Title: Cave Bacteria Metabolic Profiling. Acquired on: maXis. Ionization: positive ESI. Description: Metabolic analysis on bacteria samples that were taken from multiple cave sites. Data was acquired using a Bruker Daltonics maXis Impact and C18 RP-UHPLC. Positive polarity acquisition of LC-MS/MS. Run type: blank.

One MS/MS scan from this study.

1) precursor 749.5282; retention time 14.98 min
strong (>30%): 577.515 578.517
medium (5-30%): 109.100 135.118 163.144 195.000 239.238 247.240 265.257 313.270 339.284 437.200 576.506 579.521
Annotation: Best ion formula, uncertain: C40H78O10P+.
Peak assignments: 109.100 C8H13+; 135.118 C10H15+; 239.238 C16H31O+; 247.240 C18H31+
